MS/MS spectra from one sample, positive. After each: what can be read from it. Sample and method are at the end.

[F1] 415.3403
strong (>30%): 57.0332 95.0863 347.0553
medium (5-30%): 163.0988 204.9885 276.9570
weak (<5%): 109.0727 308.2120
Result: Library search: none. Formula: undetermined. Fragments with one fitting formula: 95.0863 C7H11+, 57.0332 C3H5O+. Eluted at 805 s.

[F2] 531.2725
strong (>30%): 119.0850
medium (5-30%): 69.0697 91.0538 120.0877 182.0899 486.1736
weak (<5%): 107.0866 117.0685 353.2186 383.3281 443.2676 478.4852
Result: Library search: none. Formula: undetermined. Fragments with one fitting formula: 119.0850 C9H11+, 91.0538 C7H7+, 69.0697 C5H9+. Eluted at 806 s.

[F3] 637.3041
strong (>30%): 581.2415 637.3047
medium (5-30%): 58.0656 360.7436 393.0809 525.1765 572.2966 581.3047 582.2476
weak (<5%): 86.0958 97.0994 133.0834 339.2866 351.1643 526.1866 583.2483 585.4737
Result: C33H51O8P2+; most likely C33H50O8P2 as [M+H]+. No structure assigned. This scan alone may not settle the call. (p = 0.74). Eluted at 806 s.
Annotated peaks: 525.1765 = C25H35O8P2+; 581.2415 = C29H43O8P2+ (C4H8 lost); 637.3047 = C33H51O8P2+ precursor
Candidates for C33H50O8P2 [M+H]+, with the chance of each: 35% CC(C)(C)c1ccc(OP2(=O)OCC3(CO2)COP(=O)(Oc2ccc(C(C)(C)C)cc2C(C)(C)C)OC3)c(C(C)(C)C)c1; 65% not listed

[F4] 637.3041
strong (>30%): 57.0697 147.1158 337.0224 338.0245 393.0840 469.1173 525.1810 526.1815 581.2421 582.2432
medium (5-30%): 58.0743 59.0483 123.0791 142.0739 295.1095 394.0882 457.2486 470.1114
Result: C33H51O8P2+; most likely C33H50O8P2 as [M+H]+. No structure assigned. (p = 0.74). Eluted at 806 s.
Annotated peaks: 57.0697 = C4H9+; 59.0483 = C3H7O+; 147.1158 = C11H15+; 337.0224 = C11H15O8P2+; 393.0840 = C15H23O8P2+; 469.1173 = C21H27O8P2+; 525.1810 = C25H35O8P2+; 581.2421 = C29H43O8P2+ (C4H8 lost)
Candidates for C33H50O8P2 [M+H]+, with the chance of each: 48% CC(C)(C)c1ccc(OP2(=O)OCC3(CO2)COP(=O)(Oc2ccc(C(C)(C)C)cc2C(C)(C)C)OC3)c(C(C)(C)C)c1; 52% not listed

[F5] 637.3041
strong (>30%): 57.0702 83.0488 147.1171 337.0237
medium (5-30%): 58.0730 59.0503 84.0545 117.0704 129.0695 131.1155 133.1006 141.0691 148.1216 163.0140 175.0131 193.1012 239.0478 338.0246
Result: C33H51O8P2+; most likely C33H50O8P2 as [M+H]+. No structure assigned. This scan alone may not settle the call. (p = 0.74). Eluted at 806 s.
Annotated peaks: 57.0702 = C4H9+; 83.0488 = C5H7O+; 117.0704 = C9H9+; 129.0695 = C10H9+; 133.1006 = C10H13+; 141.0691 = C11H9+; 147.1171 = C11H15+; 193.1012 = C15H13+
Candidates for C33H50O8P2 [M+H]+, with the chance of each: 35% CC(C)(C)c1ccc(OP2(=O)OCC3(CO2)COP(=O)(Oc2ccc(C(C)(C)C)cc2C(C)(C)C)OC3)c(C(C)(C)C)c1; 65% not listed

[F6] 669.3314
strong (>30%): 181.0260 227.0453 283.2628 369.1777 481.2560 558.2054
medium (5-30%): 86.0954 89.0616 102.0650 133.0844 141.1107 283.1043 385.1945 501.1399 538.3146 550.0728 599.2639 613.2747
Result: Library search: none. Formula: undetermined. Fragments with one fitting formula: 102.0650 C3H8N3O+, 86.0954 C5H12N+. Eluted at 807 s.

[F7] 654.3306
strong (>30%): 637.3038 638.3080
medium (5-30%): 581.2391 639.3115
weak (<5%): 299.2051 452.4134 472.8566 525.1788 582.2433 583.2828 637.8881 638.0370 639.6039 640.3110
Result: C33H54NO8P2+; most likely C33H50O8P2 as [M+NH4]+. No structure assigned. This scan alone may not settle the call. (p = 0.74). Eluted at 808 s.
Annotated peaks: 581.2391 = C29H43O8P2+ (C4H11N lost); 637.3038 = C33H51O8P2+ (NH3 lost)
Candidates for C33H50O8P2 [M+NH4]+, with the chance of each: 38% CC(C)(C)c1ccc(OP2(=O)OCC3(CO2)COP(=O)(Oc2ccc(C(C)(C)C)cc2C(C)(C)C)OC3)c(C(C)(C)C)c1; 62% not listed

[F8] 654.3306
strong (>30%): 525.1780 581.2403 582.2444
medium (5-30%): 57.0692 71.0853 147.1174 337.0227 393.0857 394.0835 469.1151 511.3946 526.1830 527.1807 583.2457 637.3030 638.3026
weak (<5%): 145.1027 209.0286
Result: Ion formula probably C33H54NO8P2+. This scan alone may not settle the call. (p = 0.73). Eluted at 808 s.
Annotated peaks: 57.0692 = C4H9+; 71.0853 = C5H11+; 147.1174 = C11H15+; 337.0227 = C11H15O8P2+; 393.0857 = C15H23O8P2+; 394.0835 = C14H22NO8P2+; 469.1151 = C21H27O8P2+; 525.1780 = C25H35O8P2+; 581.2403 = C29H43O8P2+ (C4H11N lost); 637.3030 = C33H51O8P2+ (NH3 lost); 638.3026 = C32H50NO8P2+ (CH4 lost)
Candidates for C33H50O8P2 [M+NH4]+, with the chance of each: 29% CC(C)(C)c1ccc(OP2(=O)OCC3(CO2)COP(=O)(Oc2ccc(C(C)(C)C)cc2C(C)(C)C)OC3)c(C(C)(C)C)c1; 71% not listed

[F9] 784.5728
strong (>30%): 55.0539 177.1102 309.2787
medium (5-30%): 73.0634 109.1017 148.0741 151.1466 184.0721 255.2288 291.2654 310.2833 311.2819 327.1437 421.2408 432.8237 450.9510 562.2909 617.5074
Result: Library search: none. Formula: undetermined. Fragments with one fitting formula: 109.1017 C8H13+, 55.0539 C4H7+. Eluted at 808 s.

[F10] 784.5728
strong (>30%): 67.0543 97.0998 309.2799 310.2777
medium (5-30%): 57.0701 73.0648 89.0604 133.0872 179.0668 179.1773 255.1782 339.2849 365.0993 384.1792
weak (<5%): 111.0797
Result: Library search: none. Formula: undetermined. Fragments with one fitting formula: 89.0604 C4H9O2+, 67.0543 C5H7+, 57.0701 C4H9+. Eluted at 808 s.

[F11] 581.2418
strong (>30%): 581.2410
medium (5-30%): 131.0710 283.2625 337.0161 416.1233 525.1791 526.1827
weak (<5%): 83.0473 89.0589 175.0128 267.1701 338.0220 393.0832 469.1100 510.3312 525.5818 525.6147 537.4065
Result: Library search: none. Formula: undetermined. Mass differences fit C4H8 to 525.1791. Fragments with one fitting formula: 131.0710 C6H11O3+, 89.0589 C4H9O2+. Eluted at 810 s.

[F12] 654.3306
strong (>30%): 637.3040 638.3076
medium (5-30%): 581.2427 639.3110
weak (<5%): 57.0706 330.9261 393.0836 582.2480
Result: C33H54NO8P2+; most likely C33H50O8P2 as [M+NH4]+. No structure assigned. This scan alone may not settle the call. (p = 0.74). Eluted at 811 s.
Annotated peaks: 581.2427 = C29H43O8P2+ (C4H11N lost); 637.3040 = C33H51O8P2+ (NH3 lost)
Candidates for C33H50O8P2 [M+NH4]+, with the chance of each: 38% CC(C)(C)c1ccc(OP2(=O)OCC3(CO2)COP(=O)(Oc2ccc(C(C)(C)C)cc2C(C)(C)C)OC3)c(C(C)(C)C)c1; 62% not listed

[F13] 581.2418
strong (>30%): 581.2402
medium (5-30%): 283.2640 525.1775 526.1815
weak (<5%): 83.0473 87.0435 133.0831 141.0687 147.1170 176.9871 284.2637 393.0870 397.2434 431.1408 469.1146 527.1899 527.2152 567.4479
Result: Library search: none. Formula: undetermined. Mass differences fit C4H8 to 525.1775. Fragments with one fitting formula: 147.1170 C11H15+. Eluted at 812 s.

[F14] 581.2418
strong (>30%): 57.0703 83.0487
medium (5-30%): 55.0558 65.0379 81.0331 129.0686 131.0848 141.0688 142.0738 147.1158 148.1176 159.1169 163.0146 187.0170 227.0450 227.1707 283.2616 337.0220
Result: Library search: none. Formula: undetermined. Fragments with one fitting formula: 159.1169 C12H15+, 131.0848 C10H11+, 65.0379 C5H5+, 57.0703 C4H9+. Eluted at 812 s.

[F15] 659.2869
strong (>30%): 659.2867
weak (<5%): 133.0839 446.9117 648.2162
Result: Ion formula probably C33H50NaO8P2+. This ion alone may not settle the call. Eluted at 813 s.

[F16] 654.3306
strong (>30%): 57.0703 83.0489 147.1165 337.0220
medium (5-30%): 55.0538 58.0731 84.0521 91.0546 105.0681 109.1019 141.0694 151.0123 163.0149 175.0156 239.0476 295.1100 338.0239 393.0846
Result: C33H54NO8P2+; most likely C33H50O8P2 as [M+NH4]+. No structure assigned. (p = 0.73). Eluted at 813 s.
Annotated peaks: 55.0538 = C4H7+; 57.0703 = C4H9+; 83.0489 = C5H7O+; 91.0546 = C7H7+; 109.1019 = C8H13+; 141.0694 = C11H9+; 147.1165 = C11H15+; 163.0149 = C5H8O4P+; 175.0156 = C6H8O4P+; 337.0220 = C11H15O8P2+; 393.0846 = C15H23O8P2+
Candidates for C33H50O8P2 [M+NH4]+, with the chance of each: 41% CC(C)(C)c1ccc(OP2(=O)OCC3(CO2)COP(=O)(Oc2ccc(C(C)(C)C)cc2C(C)(C)C)OC3)c(C(C)(C)C)c1; 59% not listed

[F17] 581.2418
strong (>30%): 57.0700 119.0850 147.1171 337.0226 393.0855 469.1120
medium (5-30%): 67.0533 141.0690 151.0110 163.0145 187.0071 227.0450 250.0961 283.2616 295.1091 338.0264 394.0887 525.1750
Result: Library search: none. Formula: undetermined. Fragments with one fitting formula: 147.1171 C11H15+, 141.0690 C11H9+, 119.0850 C9H11+, 67.0533 C5H7+, 57.0700 C4H9+. Eluted at 814 s.

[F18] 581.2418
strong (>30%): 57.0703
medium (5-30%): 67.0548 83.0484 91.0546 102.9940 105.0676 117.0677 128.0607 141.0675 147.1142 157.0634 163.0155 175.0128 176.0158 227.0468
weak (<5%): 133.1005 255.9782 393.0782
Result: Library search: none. Formula: undetermined. Fragments with one fitting formula: 91.0546 C7H7+, 67.0548 C5H7+, 57.0703 C4H9+. Eluted at 814 s.

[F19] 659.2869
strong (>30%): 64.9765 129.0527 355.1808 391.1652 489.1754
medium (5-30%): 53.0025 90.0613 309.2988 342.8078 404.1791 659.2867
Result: C33H50NaO8P2+; most likely C33H50O8P2 as [M+Na]+. No structure assigned. This ion alone may not settle the call. (p = 0.74). Eluted at 815 s.
Annotated peaks: 53.0025 = C3HO+; 129.0527 = C4H10NaO3+; 489.1754 = C20H36NaO8P2+; 659.2867 = C33H50NaO8P2+ precursor

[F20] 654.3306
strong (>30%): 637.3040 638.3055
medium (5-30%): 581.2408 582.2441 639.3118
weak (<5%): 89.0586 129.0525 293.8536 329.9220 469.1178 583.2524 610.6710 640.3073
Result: C33H54NO8P2+; most likely C33H50O8P2 as [M+NH4]+. No structure assigned. This scan alone may not settle the call. (p = 0.74). Eluted at 815 s.
Annotated peaks: 581.2408 = C29H43O8P2+ (C4H11N lost); 637.3040 = C33H51O8P2+ (NH3 lost)
Candidates for C33H50O8P2 [M+NH4]+, with the chance of each: 38% CC(C)(C)c1ccc(OP2(=O)OCC3(CO2)COP(=O)(Oc2ccc(C(C)(C)C)cc2C(C)(C)C)OC3)c(C(C)(C)C)c1; 62% not listed

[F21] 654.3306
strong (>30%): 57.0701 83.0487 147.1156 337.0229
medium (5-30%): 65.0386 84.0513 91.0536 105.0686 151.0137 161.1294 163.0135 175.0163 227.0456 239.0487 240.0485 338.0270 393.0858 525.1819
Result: C33H54NO8P2+; most likely C33H50O8P2 as [M+NH4]+. No structure assigned. (p = 0.74). Eluted at 815 s.
Annotated peaks: 57.0701 = C4H9+; 65.0386 = C5H5+; 83.0487 = C5H7O+; 91.0536 = C7H7+; 147.1156 = C11H15+; 175.0163 = C6H8O4P+; 227.0456 = C10H12O4P+; 337.0229 = C11H15O8P2+; 393.0858 = C15H23O8P2+; 525.1819 = C25H35O8P2+
Candidates for C33H50O8P2 [M+NH4]+, with the chance of each: 53% CC(C)(C)c1ccc(OP2(=O)OCC3(CO2)COP(=O)(Oc2ccc(C(C)(C)C)cc2C(C)(C)C)OC3)c(C(C)(C)C)c1; 47% not listed

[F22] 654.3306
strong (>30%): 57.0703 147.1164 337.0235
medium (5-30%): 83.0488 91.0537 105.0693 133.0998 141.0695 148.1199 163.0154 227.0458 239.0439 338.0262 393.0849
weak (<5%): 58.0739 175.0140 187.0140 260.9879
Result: C33H54NO8P2+; most likely C33H50O8P2 as [M+NH4]+. No structure assigned. (p = 0.74). Eluted at 816 s.
Annotated peaks: 57.0703 = C4H9+; 83.0488 = C5H7O+; 91.0537 = C7H7+; 105.0693 = C8H9+; 141.0695 = C11H9+; 147.1164 = C11H15+; 163.0154 = C5H8O4P+; 227.0458 = C10H12O4P+; 239.0439 = C4H17O7P2+; 393.0849 = C15H23O8P2+
Candidates for C33H50O8P2 [M+NH4]+, with the chance of each: 41% CC(C)(C)c1ccc(OP2(=O)OCC3(CO2)COP(=O)(Oc2ccc(C(C)(C)C)cc2C(C)(C)C)OC3)c(C(C)(C)C)c1; 59% not listed

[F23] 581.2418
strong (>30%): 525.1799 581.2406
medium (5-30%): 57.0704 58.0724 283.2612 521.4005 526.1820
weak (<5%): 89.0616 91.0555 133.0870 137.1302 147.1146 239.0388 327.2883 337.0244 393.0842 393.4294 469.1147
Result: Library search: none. Formula: undetermined. Mass differences fit C4H8 to 525.1799. Fragments with one fitting formula: 57.0704 C4H9+. Eluted at 817 s.

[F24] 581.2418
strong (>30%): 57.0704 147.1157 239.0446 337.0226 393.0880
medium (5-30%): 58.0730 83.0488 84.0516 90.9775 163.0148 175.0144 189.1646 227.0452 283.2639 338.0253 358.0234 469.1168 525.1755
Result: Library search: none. Formula: undetermined. Fragments with one fitting formula: 57.0704 C4H9+. Eluted at 817 s.

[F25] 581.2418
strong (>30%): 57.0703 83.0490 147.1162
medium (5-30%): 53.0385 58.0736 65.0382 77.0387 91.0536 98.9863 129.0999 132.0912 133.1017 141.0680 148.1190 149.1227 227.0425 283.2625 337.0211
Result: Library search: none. Formula: undetermined. Fragments with one fitting formula: 147.1162 C11H15+, 133.1017 C10H13+, 91.0536 C7H7+, 77.0387 C6H5+, 65.0382 C5H5+, 57.0703 C4H9+, 53.0385 C4H5+. Eluted at 817 s.

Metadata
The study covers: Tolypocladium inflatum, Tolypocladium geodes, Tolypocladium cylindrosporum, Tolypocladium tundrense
Mass spectrometer: 6545 Q-TOF LC/MS
Preparation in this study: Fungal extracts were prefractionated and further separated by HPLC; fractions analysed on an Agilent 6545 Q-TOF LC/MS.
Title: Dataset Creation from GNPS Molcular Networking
Tags: fungi, peptaibols, peptaibiotics, tolypocladamide
Repository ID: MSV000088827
